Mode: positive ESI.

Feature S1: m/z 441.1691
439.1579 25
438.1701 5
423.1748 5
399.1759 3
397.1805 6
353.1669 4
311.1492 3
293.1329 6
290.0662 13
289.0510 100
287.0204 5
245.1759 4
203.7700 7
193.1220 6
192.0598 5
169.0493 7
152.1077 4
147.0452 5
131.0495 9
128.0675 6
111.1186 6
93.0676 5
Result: Ion formula probably C19H30NaO10+. This scan alone may not settle the call. Estimated probability 0.81. Retention 162 s.
Peaks:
m/z 131.0495 C9H7O+
m/z 169.0493 C8H9O4+
m/z 193.1220 C12H17O2+
m/z 289.0510 C9H14NaO9+
m/z 293.1329 C14H22NaO5+
m/z 397.1805 C18H30NaO8+

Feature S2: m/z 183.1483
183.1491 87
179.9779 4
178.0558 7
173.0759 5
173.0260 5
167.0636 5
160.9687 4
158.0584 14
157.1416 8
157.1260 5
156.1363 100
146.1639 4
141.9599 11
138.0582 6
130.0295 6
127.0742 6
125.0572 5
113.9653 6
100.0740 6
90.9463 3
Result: C10H19N2O+; most likely C10H18N2O as [M+H]+. No structure assigned. This scan alone may not settle the call. Estimated probability 0.92. Retention 177 s.
Peaks:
m/z 100.0740 C5H10NO+
m/z 156.1363 C9H18NO+
m/z 183.1491 C10H19N2O+ precursor

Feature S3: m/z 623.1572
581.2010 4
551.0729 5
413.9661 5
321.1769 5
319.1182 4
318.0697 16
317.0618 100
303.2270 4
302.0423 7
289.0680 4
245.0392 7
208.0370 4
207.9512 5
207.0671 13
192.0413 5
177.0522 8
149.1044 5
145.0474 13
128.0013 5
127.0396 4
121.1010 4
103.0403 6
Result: C28H31O16+; most likely C28H30O16 as [M+H]+. No structure assigned. Class: Flavonoids. Estimated probability 0.79. Retention 180 s.
Peaks:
m/z 121.1010 C9H13+
m/z 127.0396 C6H7O3+
m/z 177.0522 C10H9O3+
m/z 289.0680 C15H13O6+
m/z 317.0618 C16H13O7+
m/z 319.1182 C17H19O6+

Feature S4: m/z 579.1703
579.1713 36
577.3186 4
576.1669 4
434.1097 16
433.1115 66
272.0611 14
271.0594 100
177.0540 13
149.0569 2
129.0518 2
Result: [M+H]+ of C27H30O14; a weak lead is Isorhoifolin, CC1OC(OCC2OC(Oc3cc(O)c4c(=O)cc(-c5ccc(O)cc5)oc4c3)C(O)C(O)C2O)C(O)C(O)C1O or something close to it. Estimated probability 0.66. Retention 161 s.
Chance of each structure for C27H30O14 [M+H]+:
Isorhoifolin, CC1OC(OCC2OC(Oc3cc(O)c4c(=O)cc(-c5ccc(O)cc5)oc4c3)C(O)C(O)C2O)C(O)C(O)C1O 0.66
something else 0.34
Peaks:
m/z 177.0540 C10H9O3+
m/z 271.0594 C15H11O5+
m/z 433.1115 C21H21O10+
m/z 579.1713 C27H31O14+ precursor

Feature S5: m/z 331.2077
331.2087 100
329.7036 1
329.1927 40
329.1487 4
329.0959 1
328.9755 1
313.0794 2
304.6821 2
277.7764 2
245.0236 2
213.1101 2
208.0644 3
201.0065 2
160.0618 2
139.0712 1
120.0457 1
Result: Ion formula probably C15H32NaO6+. Another ion of the same compound would help confirm this. Retention 182 s.

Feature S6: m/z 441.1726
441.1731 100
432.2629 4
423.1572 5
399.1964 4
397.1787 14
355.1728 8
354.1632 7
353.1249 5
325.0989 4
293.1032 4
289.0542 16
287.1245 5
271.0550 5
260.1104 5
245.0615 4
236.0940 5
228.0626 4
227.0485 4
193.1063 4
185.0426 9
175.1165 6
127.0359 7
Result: Ion formula probably C19H30NaO10+. Estimated probability 0.70. Retention 156 s.
Peaks:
m/z 127.0359 C4H8NaO3+
m/z 193.1063 C8H17O5+
m/z 245.0615 C8H14NaO7+
m/z 353.1249 C17H21O8+
m/z 397.1787 C18H30NaO8+
m/z 423.1572 C19H28NaO9+
m/z 441.1731 C19H30NaO10+ precursor

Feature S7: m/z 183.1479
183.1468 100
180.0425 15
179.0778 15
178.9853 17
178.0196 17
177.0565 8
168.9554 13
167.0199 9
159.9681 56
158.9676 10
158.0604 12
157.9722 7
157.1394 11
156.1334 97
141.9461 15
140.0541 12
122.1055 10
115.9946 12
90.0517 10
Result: The ion is C10H19N2O+. This scan alone may not settle the call. Much of the strong signal is not assigned to this ion. Retention 173 s.

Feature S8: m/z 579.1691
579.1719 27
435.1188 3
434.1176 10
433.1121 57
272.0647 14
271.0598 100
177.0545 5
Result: [M+H]+ of C27H30O14; a weak lead is Isorhoifolin, CC1OC(OCC2OC(Oc3cc(O)c4c(=O)cc(-c5ccc(O)cc5)oc4c3)C(O)C(O)C2O)C(O)C(O)C1O or something close to it. Estimated probability 0.68. Retention 160 s.
Chance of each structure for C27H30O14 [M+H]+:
Isorhoifolin, CC1OC(OCC2OC(Oc3cc(O)c4c(=O)cc(-c5ccc(O)cc5)oc4c3)C(O)C(O)C2O)C(O)C(O)C1O 0.68
something else 0.32
Peaks:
m/z 177.0545 C10H9O3+
m/z 271.0598 C15H11O5+
m/z 433.1121 C21H21O10+
m/z 579.1719 C27H31O14+ precursor

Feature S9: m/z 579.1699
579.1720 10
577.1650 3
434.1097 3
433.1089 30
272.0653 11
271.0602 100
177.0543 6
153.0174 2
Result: [M+H]+ of C27H30O14; a weak lead is Isorhoifolin, CC1OC(OCC2OC(Oc3cc(O)c4c(=O)cc(-c5ccc(O)cc5)oc4c3)C(O)C(O)C2O)C(O)C(O)C1O or something close to it. Estimated probability 0.67. Retention 159 s.
Chance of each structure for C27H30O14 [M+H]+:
Isorhoifolin, CC1OC(OCC2OC(Oc3cc(O)c4c(=O)cc(-c5ccc(O)cc5)oc4c3)C(O)C(O)C2O)C(O)C(O)C1O 0.67
something else 0.33
Peaks:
m/z 177.0543 C10H9O3+
m/z 271.0602 C15H11O5+
m/z 433.1089 C21H21O10+

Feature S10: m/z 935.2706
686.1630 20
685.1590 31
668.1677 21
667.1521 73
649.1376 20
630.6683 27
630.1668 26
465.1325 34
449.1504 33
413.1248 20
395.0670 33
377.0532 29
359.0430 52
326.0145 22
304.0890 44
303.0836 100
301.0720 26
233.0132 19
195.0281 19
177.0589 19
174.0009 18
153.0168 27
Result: C39H51O26+; most likely C39H50O26 as [M+H]+. No structure assigned. Estimated probability 0.71. Retention 166 s.
Peaks:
m/z 153.0168 C7H5O4+
m/z 195.0281 C9H7O5+
m/z 233.0132 C4H9O11+
m/z 301.0720 C16H13O6+
m/z 303.0836 C16H15O6+
m/z 359.0430 C10H15O14+
m/z 377.0532 C10H17O15+
m/z 465.1325 C29H21O6+

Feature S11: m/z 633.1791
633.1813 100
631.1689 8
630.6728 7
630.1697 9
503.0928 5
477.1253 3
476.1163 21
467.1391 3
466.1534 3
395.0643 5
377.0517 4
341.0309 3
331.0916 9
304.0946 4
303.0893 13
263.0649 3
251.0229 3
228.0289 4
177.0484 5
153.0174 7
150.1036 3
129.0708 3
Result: Ion formula probably C28H34NaO15+. Estimated probability 0.69. Retention 158 s.
Chance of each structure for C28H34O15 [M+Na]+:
Hesperidin, COc1ccc(C2CC(=O)c3c(O)cc(OC4OC(COC5OC(C)C(O)C(O)C5O)C(O)C(O)C4O)cc3O2)cc1O 0.10
Clematin, COc1cc(C2CC(=O)c3c(O)cc(OC4OC(COC5OC(C)C(O)C(O)C5O)C(O)C(O)C4O)cc3O2)ccc1O 0.03
something else 0.87
Peaks:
m/z 129.0708 C10H9+
m/z 153.0174 C7H5O4+
m/z 251.0229 C4H11O12+
m/z 263.0649 C15H12NaO3+
m/z 303.0893 C9H19O11+
m/z 331.0916 C19H16NaO4+
m/z 477.1253 C19H25O14+
m/z 633.1813 C28H34NaO15+ precursor

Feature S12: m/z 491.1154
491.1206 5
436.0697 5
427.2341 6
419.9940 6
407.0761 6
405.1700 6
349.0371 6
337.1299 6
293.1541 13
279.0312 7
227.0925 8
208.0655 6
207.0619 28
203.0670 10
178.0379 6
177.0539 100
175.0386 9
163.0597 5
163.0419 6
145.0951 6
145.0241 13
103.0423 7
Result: Ion formula probably C23H23O12+. This scan alone may not settle the call. Estimated probability 0.82. Retention 176 s.
Peaks:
m/z 163.0597 C6H11O5+
m/z 175.0386 C10H7O3+
m/z 177.0539 C10H9O3+
m/z 227.0925 C11H15O5+
m/z 279.0312 C9H11O10+
m/z 349.0371 C12H13O12+
m/z 407.0761 C22H15O8+
m/z 491.1206 C23H23O12+ precursor

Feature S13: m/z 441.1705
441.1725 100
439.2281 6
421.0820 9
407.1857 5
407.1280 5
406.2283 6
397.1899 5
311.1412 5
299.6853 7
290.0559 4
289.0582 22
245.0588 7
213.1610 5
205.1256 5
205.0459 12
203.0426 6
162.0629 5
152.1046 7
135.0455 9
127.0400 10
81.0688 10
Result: Ion formula probably C19H30NaO10+. This scan alone may not settle the call. Retention 161 s.

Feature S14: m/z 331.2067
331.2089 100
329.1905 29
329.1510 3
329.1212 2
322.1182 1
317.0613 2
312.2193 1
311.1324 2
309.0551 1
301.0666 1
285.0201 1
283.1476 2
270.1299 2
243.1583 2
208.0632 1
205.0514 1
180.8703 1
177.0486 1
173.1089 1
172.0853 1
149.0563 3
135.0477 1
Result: Ion formula probably C15H32NaO6+. Another ion of the same compound would help confirm this. Retention 180 s.

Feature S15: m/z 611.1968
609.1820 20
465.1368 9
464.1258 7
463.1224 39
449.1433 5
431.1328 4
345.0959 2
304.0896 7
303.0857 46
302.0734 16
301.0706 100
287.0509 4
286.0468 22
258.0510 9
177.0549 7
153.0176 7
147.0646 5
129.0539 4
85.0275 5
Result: Likely Hesperidin, COc1ccc(C2CC(=O)c3c(O)cc(OC4OC(COC5OC(C)C(O)C(O)C5O)C(O)C(O)C4O)cc3O2)cc1O or a close isomer (C28H34O15, [M+H]+). Class: Flavonoids. Estimated probability 0.82. Retention 168 s.
Chance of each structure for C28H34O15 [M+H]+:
Hesperidin, COc1ccc(C2CC(=O)c3c(O)cc(OC4OC(COC5OC(C)C(O)C(O)C5O)C(O)C(O)C4O)cc3O2)cc1O 0.35
Neohesperidin, COc1ccc(C2CC(=O)c3c(O)cc(OC4OC(CO)C(O)C(O)C4OC4OC(C)C(O)C(O)C4O)cc3O2)cc1O 0.04
Clematin, COc1cc(C2CC(=O)c3c(O)cc(OC4OC(COC5OC(C)C(O)C(O)C5O)C(O)C(O)C4O)cc3O2)ccc1O 0.04
COc1ccc(C=CC(=O)c2c(O)cc(OC3OC(CO)C(O)C(O)C3OC3OC(C)C(O)C(O)C3O)cc2O)cc1O 0.04
something else 0.53
Peaks:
m/z 85.0275 C4H5O2+
m/z 147.0646 C6H11O4+
m/z 153.0176 C7H5O4+
m/z 177.0549 C10H9O3+
m/z 301.0706 C16H13O6+
m/z 303.0857 C16H15O6+
m/z 431.1328 C22H23O9+
m/z 449.1433 C22H25O10+
m/z 463.1224 C22H23O11+
m/z 465.1368 C22H25O11+

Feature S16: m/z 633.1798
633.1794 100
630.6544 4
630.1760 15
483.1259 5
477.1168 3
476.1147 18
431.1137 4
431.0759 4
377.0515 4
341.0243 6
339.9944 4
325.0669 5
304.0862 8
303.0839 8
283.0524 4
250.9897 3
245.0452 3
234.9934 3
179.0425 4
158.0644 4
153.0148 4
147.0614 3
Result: Ion formula probably C28H34NaO15+. Estimated probability 0.87. Retention 155 s.
Chance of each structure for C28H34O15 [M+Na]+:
Neohesperidin, COc1ccc(C2CC(=O)c3c(O)cc(OC4OC(CO)C(O)C(O)C4OC4OC(C)C(O)C(O)C4O)cc3O2)cc1O 0.10
COc1cc(O)cc(C2CC(=O)c3c(O)cc(OC4OC(CO)C(O)C(O)C4OC4OC(C)C(O)C(O)C4O)cc3O2)c1 0.04
COc1ccc(C2CC(=O)c3c(O)cc(OC4OC(CO)C(OC5OC(C)C(O)C(O)C5O)C(O)C4O)cc3O2)cc1O 0.04
COc1cccc(C2Oc3cc(OC4OC(CO)C(O)C(O)C4OC4OC(C)C(O)C(O)C4O)cc(O)c3C(=O)C2O)c1 0.03
something else 0.79
Peaks:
m/z 153.0148 C5H6NaO4+
m/z 234.9934 C3H7O12+
m/z 245.0452 C13H9O5+
m/z 431.0759 C15H20NaO13+
m/z 633.1794 C28H34NaO15+ precursor

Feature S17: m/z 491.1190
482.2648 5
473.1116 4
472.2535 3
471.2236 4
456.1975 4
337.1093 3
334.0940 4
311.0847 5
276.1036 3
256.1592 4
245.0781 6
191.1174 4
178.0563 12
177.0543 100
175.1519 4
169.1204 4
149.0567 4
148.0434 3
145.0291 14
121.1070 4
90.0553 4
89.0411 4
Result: Ion formula probably C23H23O12+. Estimated probability 0.60. Retention 169 s.
Peaks:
m/z 145.0291 C9H5O2+
m/z 177.0543 C10H9O3+
m/z 245.0781 C14H13O4+

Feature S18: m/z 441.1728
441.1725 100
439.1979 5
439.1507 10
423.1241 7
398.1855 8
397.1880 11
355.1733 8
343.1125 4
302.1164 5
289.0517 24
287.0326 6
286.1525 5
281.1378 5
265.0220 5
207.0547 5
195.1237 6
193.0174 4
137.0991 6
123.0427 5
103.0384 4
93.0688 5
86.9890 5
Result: Ion formula probably C19H30NaO10+. Retention 154 s.

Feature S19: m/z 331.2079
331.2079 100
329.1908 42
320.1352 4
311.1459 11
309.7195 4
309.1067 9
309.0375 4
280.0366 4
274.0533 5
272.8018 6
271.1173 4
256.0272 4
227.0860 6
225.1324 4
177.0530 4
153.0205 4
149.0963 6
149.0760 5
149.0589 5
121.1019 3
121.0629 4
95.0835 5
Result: The ion is C15H32NaO6+. Another ion of the same compound would help confirm this. Retention 179 s.

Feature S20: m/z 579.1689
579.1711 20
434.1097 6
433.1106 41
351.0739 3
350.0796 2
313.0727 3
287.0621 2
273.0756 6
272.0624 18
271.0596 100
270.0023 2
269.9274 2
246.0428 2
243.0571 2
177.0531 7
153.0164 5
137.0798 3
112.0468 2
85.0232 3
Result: [M+H]+ of C27H30O14; a weak lead is Isorhoifolin, CC1OC(OCC2OC(Oc3cc(O)c4c(=O)cc(-c5ccc(O)cc5)oc4c3)C(O)C(O)C2O)C(O)C(O)C1O or something close to it. Estimated probability 0.65. Retention 155 s.
Chance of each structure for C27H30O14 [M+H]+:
Isorhoifolin, CC1OC(OCC2OC(Oc3cc(O)c4c(=O)cc(-c5ccc(O)cc5)oc4c3)C(O)C(O)C2O)C(O)C(O)C1O 0.65
something else 0.35
Peaks:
m/z 153.0164 C7H5O4+
m/z 177.0531 C10H9O3+
m/z 271.0596 C15H11O5+
m/z 273.0756 C15H13O5+
m/z 433.1106 C21H21O10+
m/z 579.1711 C27H31O14+ precursor

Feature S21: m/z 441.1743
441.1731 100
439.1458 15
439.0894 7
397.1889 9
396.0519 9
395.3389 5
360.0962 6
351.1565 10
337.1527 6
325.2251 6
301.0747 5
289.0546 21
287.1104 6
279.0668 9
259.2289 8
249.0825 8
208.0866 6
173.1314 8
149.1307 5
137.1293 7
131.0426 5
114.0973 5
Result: Ion formula probably C19H30NaO10+. This scan alone may not settle the call. Retention 157 s.

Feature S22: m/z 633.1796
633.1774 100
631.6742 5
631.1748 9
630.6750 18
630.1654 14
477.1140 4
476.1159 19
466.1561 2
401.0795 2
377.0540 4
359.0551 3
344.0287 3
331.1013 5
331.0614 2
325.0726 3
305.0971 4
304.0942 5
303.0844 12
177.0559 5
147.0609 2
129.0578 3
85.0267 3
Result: Likely COc1cc(C2CC(=O)c3c(O)cc(OC4OC(CO)C(O)C(O)C4OC4OC(C)C(O)C(O)C4O)cc3O2)ccc1O or a close isomer (C28H34O15, [M+Na]+). Estimated probability 0.79. Retention 157 s.
Chance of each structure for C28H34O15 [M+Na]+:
Hesperidin, COc1ccc(C2CC(=O)c3c(O)cc(OC4OC(COC5OC(C)C(O)C(O)C5O)C(O)C(O)C4O)cc3O2)cc1O 0.30
Neohesperidin, COc1ccc(C2CC(=O)c3c(O)cc(OC4OC(CO)C(O)C(O)C4OC4OC(C)C(O)C(O)C4O)cc3O2)cc1O 0.09
Clematin, COc1cc(C2CC(=O)c3c(O)cc(OC4OC(COC5OC(C)C(O)C(O)C5O)C(O)C(O)C4O)cc3O2)ccc1O 0.07
COc1cc(C2CC(=O)c3c(O)cc(OC4OC(CO)C(O)C(O)C4OC4OC(C)C(O)C(O)C4O)cc3O2)ccc1O 0.05
COc1ccc(C=CC(=O)c2c(O)cc(OC3OC(CO)C(O)C(O)C3OC3OC(C)C(O)C(O)C3O)cc2O)cc1O 0.04
something else 0.45
Peaks:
m/z 359.0551 C12H16NaO11+
m/z 401.0795 C18H18NaO9+
m/z 477.1140 C26H21O9+

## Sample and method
Source: Citrus sinensis
Instrument: maXis 4G
Study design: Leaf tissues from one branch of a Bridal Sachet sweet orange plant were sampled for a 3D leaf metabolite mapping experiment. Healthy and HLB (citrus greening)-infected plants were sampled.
Extract: ethanol (100%)
Material: leaf
Data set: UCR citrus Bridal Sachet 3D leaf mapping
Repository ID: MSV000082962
